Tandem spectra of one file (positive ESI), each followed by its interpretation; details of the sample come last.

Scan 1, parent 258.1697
57.070  29; 58.066  89; 62.016  12; 67.055  24; 74.097  14; 79.055  12; 81.070  297 (C6H9+); 84.081  29; 85.065  14; 95.086  51 (C7H11+)
101.023  15; 102.091  68; 123.117  1000 (C9H15+); 124.121  112; 130.123  20; 140.068  215; 141.071  15; 218.279  14; 258.170  146 (precursor)
Result: Ion C13H24NO4+, likely [M+NH4]+ of C13H20O4; structure open. Confidence 0.80. tR 1.9 min.

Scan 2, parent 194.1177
58.066  184 (C3H8N+); 59.050  44 (C3H7O+); 89.060  18; 107.049  19; 135.044  509 (C8H7O2+ (C3H9N lost)); 136.047  49; 138.066  46; 170.974  9; 177.055  9; 194.118  1000 (precursor)
Result: Tentatively (4-carboxyphenyl)methyl-trimethylazanium, C[N+](C)(C)Cc1ccc(C(=O)O)cc1 or a related isomer (C11H16NO2, [M]+). Confidence 0.52. tR 2.1 min.
Candidates for C11H16NO2 [M]+, with the chance of each: 0.39 (4-carboxyphenyl)methyl-trimethylazanium, C[N+](C)(C)Cc1ccc(C(=O)O)cc1; 0.06 (3-carboxyphenyl)methyl-trimethylazanium, C[N+](C)(C)Cc1cccc(C(=O)O)c1; 0.55 other

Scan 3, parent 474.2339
57.070  17; 81.070  150 (C6H9+); 84.081  127 (C5H10N+); 95.085  30; 99.044  121 (C5H7O2+); 102.091  126 (C5H12NO+); 115.039  98 (C5H7O3+); 123.117  485 (C9H15+); 124.120  46; 159.029  40
159.066  190 (C7H11O4+); 176.091  22; 202.108  16; 203.055  241 (C8H11O6+); 204.059  13; 216.123  696 (C10H18NO4+); 217.126  68; 220.083  55; 242.138  32; 260.113  1000 (C11H18NO6+)
261.117  128; 286.128  33; 298.202  11; 474.234  381 (precursor)
Result: Ion formula probably C22H36NO10+. Confidence 0.70. tR 2.0 min.

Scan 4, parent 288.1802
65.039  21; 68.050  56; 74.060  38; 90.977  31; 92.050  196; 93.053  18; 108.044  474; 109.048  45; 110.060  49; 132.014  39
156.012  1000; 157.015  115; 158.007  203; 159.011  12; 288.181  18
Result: The ion is C14H26NO5+. This scan alone may not settle the call. tR 2.0 min.

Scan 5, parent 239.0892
59.050  38 (C3H7O+); 87.044  98 (C4H7O2+); 89.060  18 (C4H9O2+); 105.034  66 (C7H5O+); 106.037  5; 158.081  38; 163.075  40 (C10H11O2+ (H5NaO3 lost)); 164.079  5; 172.097  131; 180.064  5
239.089  1000 (precursor)
Result: The ion is C10H16NaO5+. This ion alone may not settle the call. Confidence 0.97. tR 2.0 min.

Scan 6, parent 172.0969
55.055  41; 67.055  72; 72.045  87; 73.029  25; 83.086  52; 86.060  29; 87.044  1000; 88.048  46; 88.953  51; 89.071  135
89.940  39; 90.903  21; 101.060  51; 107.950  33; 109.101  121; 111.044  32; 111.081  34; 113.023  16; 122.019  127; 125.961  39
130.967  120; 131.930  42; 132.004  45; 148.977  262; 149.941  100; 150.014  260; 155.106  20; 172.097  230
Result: Ion formula probably C8H14NO3+. tR 1.9 min.

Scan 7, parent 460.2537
81.070  120 (C6H9+); 84.081  91 (C5H10N+); 87.044  12; 89.060  14; 95.085  16; 99.044  87 (C5H7O2+); 101.023  106 (C4H5O3+); 102.091  128 (C5H12NO+); 115.039  79 (C5H7O3+); 123.117  350 (C9H15+)
124.120  20; 133.049  14; 133.086  16; 145.050  61 (C6H9O4+); 159.065  75 (C7H11O4+); 188.092  14; 189.076  250 (C8H13O5+); 190.080  14; 206.102  56 (C8H16NO5+); 216.123  344 (C10H18NO4+)
217.126  45; 228.123  15; 246.134  1000 (C11H20NO5+); 247.137  120; 272.148  49 (C13H22NO5+); 379.951  13; 383.737  13; 460.255  307 (precursor)
Result: Ion C22H38NO9+, likely [M+H]+ of C22H37NO9; structure open. Confidence 0.87. tR 1.9 min.
Candidates for C22H37NO9 [M+H]+, with the chance of each: 0.20 COC(=O)CCC(=O)OC1CC(C)(C)N(CCOC(=O)CCC(=O)OCCO)C(C)(C)C1 (in silico); 0.80 other

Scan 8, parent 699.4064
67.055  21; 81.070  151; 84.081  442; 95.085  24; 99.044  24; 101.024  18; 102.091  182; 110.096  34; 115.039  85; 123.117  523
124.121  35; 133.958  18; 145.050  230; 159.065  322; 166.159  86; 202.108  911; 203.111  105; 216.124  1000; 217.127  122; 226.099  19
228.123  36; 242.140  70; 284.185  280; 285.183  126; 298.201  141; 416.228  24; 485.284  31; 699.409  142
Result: By mass alone: 166.159 C11H20N+, 123.117 C9H15+, 115.039 C5H7O3+, 84.081 C5H10N+, 81.070 C6H9+. Commonly read as 84.081 (lysine or pipecolate immonium), though other structures fit. tR 2.0 min.

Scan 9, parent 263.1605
59.050  92 (C3H7O+); 66.994  52; 73.029  88 (C3H5O2+); 81.070  66 (C6H9+); 84.960  66; 87.044  154 (C4H7O2+); 90.977  129; 105.034  81 (C7H5O+); 115.076  71 (C6H11O2+); 158.082  1000 (C7H12NO3+)
172.096  100 (C8H14NO3+ (C3H9NO2 lost))
Result: Ion formula probably C11H23N2O5+. This ion alone may not settle the call. Confidence 0.80. tR 2.0 min.

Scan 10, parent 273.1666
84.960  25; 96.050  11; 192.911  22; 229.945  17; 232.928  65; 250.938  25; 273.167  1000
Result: Likely inorganic or metal-containing ion. This scan alone may not settle the call. Confidence 0.77. tR 2.1 min.

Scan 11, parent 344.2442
55.943  43; 81.070  58 (C6H9+); 89.060  46; 94.951  47; 102.091  59 (C5H12NO+); 105.034  623 (C7H5O+); 106.037  67; 107.049  46 (C7H7O+); 123.117  268 (C9H15+); 130.123  674 (C7H16NO+)
133.065  72 (C9H9O+); 137.060  229 (C8H9O2+); 145.049  55 (C6H9O4+); 163.076  1000 (C10H11O2+); 164.079  105; 166.087  266 (C9H12NO2+); 181.049  171 (C9H9O4+); 191.071  48; 213.258  50 (C15H33+); 232.927  74
298.005  53; 344.243  432 (precursor)
Result: Ion C18H34NO5+, likely [M+H]+ of C18H33NO5; structure open. This scan alone may not settle the call. Confidence 0.86. tR 2.1 min.

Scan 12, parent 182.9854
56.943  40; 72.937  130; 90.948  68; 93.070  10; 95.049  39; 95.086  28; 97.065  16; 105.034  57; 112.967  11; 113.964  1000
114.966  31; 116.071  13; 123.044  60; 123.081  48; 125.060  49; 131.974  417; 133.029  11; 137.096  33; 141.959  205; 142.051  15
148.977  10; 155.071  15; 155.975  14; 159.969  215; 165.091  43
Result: Likely inorganic or metal-containing ion. Confidence 0.80. tR 2.0 min.

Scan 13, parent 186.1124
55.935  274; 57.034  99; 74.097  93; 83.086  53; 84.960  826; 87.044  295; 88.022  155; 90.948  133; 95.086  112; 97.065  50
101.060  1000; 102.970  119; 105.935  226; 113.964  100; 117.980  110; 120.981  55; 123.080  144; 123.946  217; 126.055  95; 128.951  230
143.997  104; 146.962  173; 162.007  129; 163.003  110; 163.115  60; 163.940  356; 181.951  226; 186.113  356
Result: Ion formula probably C9H16NO3+. This ion alone may not settle the call. Some main peaks are unassigned, so the spectrum may be mixed. tR 2.1 min.

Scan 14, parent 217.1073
55.055  78 (C4H7+); 73.029  62 (C3H5O2+); 80.948  13; 83.049  168 (C5H7O+); 83.086  20; 85.065  33; 86.060  27; 87.044  101 (C4H7O2+); 89.023  30; 89.060  165 (C4H9O2+)
101.060  154 (C5H9O2+); 111.044  655 (C6H7O2+); 112.048  42; 127.075  43 (C7H11O2+ (C3H6O3 lost)); 129.055  215 (C6H9O3+ (C4H8O2 lost)); 130.058  16; 147.065  18; 155.070  1000 (C8H11O3+ (C2H6O2 lost)); 156.074  99; 157.027  15
158.081  91; 172.097  15; 173.081  965 (C8H13O4+ (C2H4O lost)); 174.084  89; 194.944  16; 199.096  91 (C10H15O4+ (H2O lost)); 217.107  717 (precursor)
Result: Tentatively Lactone G (AA-DEG), O=C1CCCCC(=O)OCCOCCO1 (C10H16O5, [M+H]+). Confidence 0.63. tR 2.0 min.
Candidates for C10H16O5 [M+H]+, with the chance of each: 0.63 Lactone G (AA-DEG), O=C1CCCCC(=O)OCCOCCO1; 0.37 other

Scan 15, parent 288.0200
65.039  16; 68.050  44 (C4H6N+); 92.050  228 (C6H6N+); 93.053  18; 108.044  439 (C6H6NO+); 109.048  38; 110.060  37; 132.014  40; 156.012  1000 (C6H6NO2S+); 157.015  106
158.007  207; 159.011  13; 288.020  28 (precursor)
Result: Tentatively Cc1onc(NS(=O)(=O)c2ccc(N)cc2)c1Cl (C10H10ClN3O3S, [M+H]+). Confidence 0.67. tR 2.1 min.
Candidates for C10H10ClN3O3S [M+H]+, with the chance of each: 0.67 Cc1onc(NS(=O)(=O)c2ccc(N)cc2)c1Cl; 0.33 other

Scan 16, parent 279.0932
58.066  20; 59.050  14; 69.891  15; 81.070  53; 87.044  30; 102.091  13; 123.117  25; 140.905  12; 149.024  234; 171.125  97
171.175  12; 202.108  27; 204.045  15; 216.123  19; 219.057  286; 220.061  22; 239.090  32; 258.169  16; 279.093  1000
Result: The ion is C18H16OP+. This scan alone may not settle the call. tR 2.0 min.

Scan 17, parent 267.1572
56.903  35; 57.034  47 (C3H5O+); 59.050  278 (C3H7O+); 64.049  40; 69.070  58 (C5H9+); 75.045  52 (C3H7O2+); 81.070  56 (C6H9+); 87.044  241 (C4H7O2+); 101.060  88 (C5H9O2+); 115.075  41 (C6H11O2+)
123.080  52 (C8H11O+); 123.117  51 (C9H15+); 172.096  71; 178.994  40; 186.112  338; 210.808  41; 220.995  50; 244.009  95; 249.112  250; 267.157  1000 (precursor)
Result: Ion formula probably C13H24NaO4+. This scan alone may not settle the call. Confidence 0.80. tR 2.0 min.

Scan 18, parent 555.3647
58.066  1000 (C3H8N+); 80.948  46; 81.070  71 (C6H9+); 84.081  933 (C5H10N+); 110.096  73 (C7H12N+); 115.039  44 (C5H7O3+); 123.117  531 (C9H15+); 124.005  33; 140.143  661 (C9H18N+); 159.065  172 (C7H11O4+)
166.159  271 (C11H20N+); 202.108  58 (C9H16NO4+); 209.933  32; 216.123  447 (C10H18NO4+); 217.127  46; 242.138  62 (C12H20NO4+); 277.015  47; 298.201  747 (C16H28NO4+); 299.203  53; 341.244  209 (C18H33N2O4+)
371.754  37; 423.321  296 (C24H43N2O4+); 424.325  51; 555.364  795 (precursor)
Result: Ion C29H51N2O8+, likely [M+H]+ of C29H50N2O8; structure open. Confidence 0.90. tR 1.9 min.

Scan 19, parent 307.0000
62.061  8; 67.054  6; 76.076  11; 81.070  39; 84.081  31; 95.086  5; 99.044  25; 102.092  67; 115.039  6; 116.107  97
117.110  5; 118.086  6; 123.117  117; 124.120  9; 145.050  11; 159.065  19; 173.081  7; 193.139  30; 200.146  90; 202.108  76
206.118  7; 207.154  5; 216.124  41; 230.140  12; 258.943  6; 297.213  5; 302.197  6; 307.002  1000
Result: By mass alone: 84.081 C5H10N+, 81.070 C6H9+, 76.076 C3H10NO+, 62.061 C2H8NO+. Commonly read as 84.081 (lysine or pipecolate immonium), though other structures fit. tR 2.1 min.

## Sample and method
Mass spectrometer: Q Exactive
Study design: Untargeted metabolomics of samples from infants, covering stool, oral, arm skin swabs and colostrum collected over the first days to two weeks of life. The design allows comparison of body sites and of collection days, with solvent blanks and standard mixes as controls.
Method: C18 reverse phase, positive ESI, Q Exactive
Run type: blank
